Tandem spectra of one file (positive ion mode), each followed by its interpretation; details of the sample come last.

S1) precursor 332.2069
Top [above 60% of base peak]:
97.065 [C6H9O+]; 99.044 [C5H7O2+]
High [25-60%]:
115.076 [C6H11O2+]; 101.060 [C5H9O2+]; 113.060 [C6H9O2+]; 109.065 [C7H9O+]; 111.081 [C7H11O+]; 123.081; 169.086 [C9H13O3+]
Mid [5-25%]:
153.092 [C9H13O2+]; 59.050 [C3H7O+]; 155.107 [C9H15O2+]; 137.097 [C9H13O+]; 150.063; 125.060 [C7H9O2+]; 139.076 [C8H11O2+]; 111.044 [C6H7O2+]; 95.085 [C7H11+]; 131.070 [C6H11O3+]; 149.060 [C9H9O2+]; 93.070 [C7H9+]; 55.055 [C4H7+]
Assignment: Likely formula C16H26O6 ([M+NH4]+, ion C16H30NO6+). (p = 0.85). RT 3.2 min.

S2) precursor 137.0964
Top [above 60% of base peak]:
121.101; 97.065 [C6H9O+ (C3H4 lost)]
High [25-60%]:
93.070 [C7H9+ (C2H4O lost)]
Mid [5-25%]:
95.086 [C7H11+ (C2H2O lost)]; 111.081 [C7H11O+ (C2H2 lost)]; 113.964; 79.055 [C6H7+ (C3H6O lost)]
Assignment: The ion is C9H13O+. (p = 1.00). RT 3.3 min.

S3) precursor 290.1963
Top [above 60% of base peak]:
169.086; 97.065 [C6H9O+]
High [25-60%]:
101.060 [C5H9O2+]; 123.081; 99.044 [C5H7O2+]; 95.086 [C7H11+]; 127.076 [C7H11O2+]
Mid [5-25%]:
113.060 [C6H9O2+]; 109.065 [C7H9O+]; 59.050 [C3H7O+]; 139.112 [C9H15O+]; 167.107; 137.097 [C9H13O+]; 227.128 [C12H19O4+ (C2H9NO lost)]; 111.044 [C6H7O2+]; 99.081 [C6H11O+]; 185.118 [C10H17O3+]; 95.049 [C6H7O+]; 109.101 [C8H13+]; 115.076 [C6H11O2+]; 121.101 [C9H13+]; 111.081 [C7H11O+]
Assignment: Likely formula C14H24O5 ([M+NH4]+, ion C14H28NO5+). (p = 0.90). RT 3.3 min.

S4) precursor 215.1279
Top [above 60% of base peak]:
97.065 [C6H9O+]
High [25-60%]:
99.044 [C5H7O2+]; 123.081
Mid [5-25%]:
95.086 [C7H11+]; 59.050 [C3H7O+]; 69.070 [C5H9+]; 79.054 [C6H7+]; 181.123; 101.060 [C5H9O2+]; 198.150; 57.034 [C3H5O+]; 109.102 [C8H13+]; 55.055 [C4H7+]; 199.045; 179.106 [C11H15O2+ (2 H2O lost)]
Low [below 5%]:
121.101 [C9H13+ (C2H6O4 lost)]; 153.127 [C10H17O+ (CH2O3 lost)]; 98.068; 135.117 [C10H15+ (CH4O4 lost)]; 137.096 [C9H13O+ (C2H6O3 lost)]; 93.070 [C7H9+]; 141.092
Assignment: Likely formula C11H18O4 ([M+H]+, ion C11H19O4+). (p = 0.73). RT 3.3 min.

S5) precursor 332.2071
Top [above 60% of base peak]:
97.065 [C6H9O+]
High [25-60%]:
115.076 [C6H11O2+]; 109.065 [C7H9O+]; 99.044 [C5H7O2+]; 169.087 [C9H13O3+]; 113.060 [C6H9O2+]; 101.060 [C5H9O2+]; 111.081 [C7H11O+]; 123.081; 139.076 [C8H11O2+]
Mid [5-25%]:
127.075 [C7H11O2+]; 95.086 [C7H11+]; 99.081 [C6H11O+]; 131.070 [C6H11O3+]; 59.050 [C3H7O+]; 111.044 [C6H7O2+]; 150.063; 93.070 [C7H9+]; 137.096 [C9H13O+]; 125.060 [C7H9O2+]; 141.092 [C8H13O2+]; 149.060 [C9H9O2+]
Assignment: Likely formula C16H26O6 ([M+NH4]+, ion C16H30NO6+). (p = 0.86). RT 3.3 min.

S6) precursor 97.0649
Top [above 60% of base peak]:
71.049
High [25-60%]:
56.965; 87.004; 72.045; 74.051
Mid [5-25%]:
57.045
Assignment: Best ion formula, uncertain: C6H9O+. Some main peaks are unassigned, so the spectrum may be mixed. RT 3.3 min.

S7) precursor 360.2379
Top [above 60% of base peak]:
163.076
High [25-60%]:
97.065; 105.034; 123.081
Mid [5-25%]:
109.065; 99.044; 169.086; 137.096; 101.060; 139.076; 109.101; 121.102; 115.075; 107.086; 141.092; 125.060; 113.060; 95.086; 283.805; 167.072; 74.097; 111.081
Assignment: Candidate ion formulas, none certain: C18H34NO6+ (score 0.79, explains 93%). If C18H34NO6+: main product ions: 169.086 C9H13O3+, 163.076 C10H11O2+, 141.092 C8H13O2+, 139.076 C8H11O2+, 137.096 C9H13O+, 125.060 C7H9O2+, 121.102 C9H13+, 115.075 C6H11O2+, 113.060 C6H9O2+, 111.081 C7H11O+, 109.101 C8H13+, 109.065 C7H9O+, 107.086 C8H11+, 105.034 C7H5O+, 101.060 C5H9O2+, 99.044 C5H7O2+, 97.065 C6H9O+, 95.086 C7H11+, 74.097 C4H12N+. RT 3.3 min.

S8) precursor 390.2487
Top [above 60% of base peak]:
97.065 [C6H9O+]; 149.024 [C8H5O3+]; 99.044 [C5H7O2+]
High [25-60%]:
123.081; 113.060 [C6H9O2+]; 109.065 [C7H9O+]; 101.060 [C5H9O2+]; 115.076 [C6H11O2+]; 111.081 [C7H11O+]; 121.101 [C9H13+]
Mid [5-25%]:
111.044 [C6H7O2+]; 125.060 [C7H9O2+]; 169.087 [C9H13O3+]; 153.092 [C9H13O2+]; 131.071 [C6H11O3+]; 93.070 [C7H9+]; 137.096 [C9H13O+]; 74.097; 95.086 [C7H11+]; 109.101 [C8H13+]; 59.050 [C3H7O+]; 55.055 [C4H7+]
Assignment: Best ion formula, uncertain: C19H36NO7+. (p = 0.81). RT 3.3 min.

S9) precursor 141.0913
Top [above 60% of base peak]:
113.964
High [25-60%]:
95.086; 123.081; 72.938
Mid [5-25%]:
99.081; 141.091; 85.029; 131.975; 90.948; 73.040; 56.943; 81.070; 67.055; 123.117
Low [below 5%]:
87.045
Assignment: Likely formula C8H12O2 ([M+H]+, ion C8H13O2+). Some main peaks are unassigned, so the spectrum may be mixed. RT 3.3 min.

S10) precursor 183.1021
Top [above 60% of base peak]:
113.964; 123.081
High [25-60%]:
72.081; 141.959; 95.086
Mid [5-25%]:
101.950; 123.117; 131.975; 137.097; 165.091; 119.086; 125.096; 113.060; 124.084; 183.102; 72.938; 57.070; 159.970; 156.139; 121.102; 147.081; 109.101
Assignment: Likely formula C10H14O3 ([M+H]+, ion C10H15O3+). Some main peaks are unassigned, so the spectrum may be mixed. RT 3.3 min.

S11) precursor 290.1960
Top [above 60% of base peak]:
169.086; 97.065 [C6H9O+]
High [25-60%]:
127.076 [C7H11O2+]; 101.060 [C5H9O2+]; 123.081; 113.060 [C6H9O2+]
Mid [5-25%]:
109.065 [C7H9O+]; 95.086 [C7H11+]; 167.107; 99.044 [C5H7O2+]; 227.128 [C12H19O4+ (C2H9NO lost)]; 139.112 [C9H15O+]; 99.080 [C6H11O+]; 111.044 [C6H7O2+]; 95.049 [C6H7O+]; 115.076 [C6H11O2+]; 209.119; 185.118 [C10H17O3+]; 121.102 [C9H13+]; 111.081 [C7H11O+]; 137.097 [C9H13O+]; 135.116
Assignment: Likely formula C14H24O5 ([M+NH4]+, ion C14H28NO5+). (p = 0.90). RT 3.3 min.

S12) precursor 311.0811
Top [above 60% of base peak]:
156.077 [C6H10N3O2+ (piece *Nc1cc(OC)nc(OC)n1)]
High [25-60%]:
156.012 [C6H6NO2S+ (piece *S(=O)(=O)c1ccc(N)cc1)]; 157.015; 157.081; 108.044 [C6H6NO+]; 158.007
Mid [5-25%]:
245.104 [C12H13N4O2+ (H2O2S lost)]; 246.108; 92.050 [C6H6N+ (piece *c1ccc(N)cc1)]; 109.048; 219.024; 218.024 [C6H8N3O4S+ (piece *S(=O)(=O)Nc1cc(OC)nc(OC)n1)]; 76.043; 98.868; 143.853
Assignment: Likely Sulfadimethoxine, COc1cc(NS(=O)(=O)c2ccc(N)cc2)nc(OC)n1 (C12H14N4O4S, [M+H]+). Class: Benzene and substituted derivatives. (p = 0.77). RT 3.4 min.
Candidates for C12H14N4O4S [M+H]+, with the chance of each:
  Sulfadimethoxine, COc1cc(NS(=O)(=O)c2ccc(N)cc2)nc(OC)n1 (77%)
  sulphamoprine, COc1cc(OC)nc(NS(=O)(=O)c2ccc(N)cc2)n1 (9%)
  Sulfadoxine, COc1ncnc(NS(=O)(=O)c2ccc(N)cc2)c1OC (5%)
  something else (9%)

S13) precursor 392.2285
Top [above 60% of base peak]:
97.065 [C6H9O+]; 149.024 [C8H5O3+]; 99.044 [C5H7O2+]; 123.081
High [25-60%]:
113.060 [C6H9O2+]; 101.060 [C5H9O2+]; 111.081 [C7H11O+]; 115.076 [C6H11O2+]; 109.065 [C7H9O+]
Mid [5-25%]:
169.086 [C9H13O3+]; 125.060 [C7H9O2+]; 95.086 [C7H11+]; 59.050 [C3H7O+]; 139.076 [C8H11O2+]; 95.050 [C6H7O+]; 55.055 [C4H7+]; 57.034 [C3H5O+]; 137.097 [C9H13O+]; 121.102 [C9H13+]; 69.070 [C5H9+]; 150.027; 71.050 [C4H7O+]
Assignment: Likely formula C18H30O8 ([M+NH4]+, ion C18H34NO8+). (p = 0.87). RT 3.4 min.

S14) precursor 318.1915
Top [above 60% of base peak]:
97.065 [C6H9O+]; 99.044 [C5H7O2+]
High [25-60%]:
101.060 [C5H9O2+]; 115.076 [C6H11O2+]; 123.081
Mid [5-25%]:
99.081 [C6H11O+]; 137.096 [C9H13O+]; 95.086 [C7H11+]; 109.065 [C7H9O+]; 113.060 [C6H9O2+]; 125.060 [C7H9O2+]; 157.086 [C8H13O3+]; 59.050 [C3H7O+]; 98.068; 109.101 [C8H13+]; 111.044 [C6H7O2+]; 111.081 [C7H11O+]; 127.076 [C7H11O2+]; 100.048; 121.101 [C9H13+]; 69.070 [C5H9+]; 169.086 [C9H13O3+]
Assignment: Likely formula C15H24O6 ([M+NH4]+, ion C15H28NO6+). (p = 0.88). RT 3.5 min.
Candidates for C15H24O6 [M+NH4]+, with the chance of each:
  CC=COC1C(C2COC(C)(C)O2)OC2OC(C)(C)OC21 (11%)
  something else (89%)

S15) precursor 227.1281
Top [above 60% of base peak]:
123.081; 109.065 [C7H9O+]
High [25-60%]:
135.081 [C9H11O+ (C3H8O3 lost)]; 169.086 [C9H13O3+ (C3H6O lost)]; 149.096 [C10H13O+ (C2H6O3 lost)]; 121.101 [C9H13+]; 113.060 [C6H9O2+]
Mid [5-25%]:
193.123; 109.101 [C8H13+]; 191.107 [C12H15O2+ (2 H2O lost)]; 111.044 [C6H7O2+]; 95.086 [C7H11+]; 163.112 [C11H15O+ (CH2O2 + H2O lost)]; 147.117 [C11H15+ (CH4O4 lost)]; 167.107 [C10H15O2+ (C2H4O2 lost)]; 151.112 [C10H15O+ (C2H4O3 lost)]; 139.112 [C9H15O+ (C3H4O3 lost)]; 107.086 [C8H11+]; 149.060 [C9H9O2+ (C3H10O2 lost)]; 145.101 [C11H13+ (CH6O4 lost)]; 81.070 [C6H9+]; 123.117 [C9H15+]
Assignment: Likely formula C12H18O4 ([M+H]+, ion C12H19O4+). (p = 0.83). RT 3.5 min.

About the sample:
Sample origin: Homo sapiens
MS platform: Q Exactive
Preparation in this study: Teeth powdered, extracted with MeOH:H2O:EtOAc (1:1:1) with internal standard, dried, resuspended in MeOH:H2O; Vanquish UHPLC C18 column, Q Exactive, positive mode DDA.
Material: tooth crown (enamel and dentin)
Treatment: no bleaching (control)
Method: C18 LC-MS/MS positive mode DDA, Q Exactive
Title: phase 3 300 human teeth samples
Keywords: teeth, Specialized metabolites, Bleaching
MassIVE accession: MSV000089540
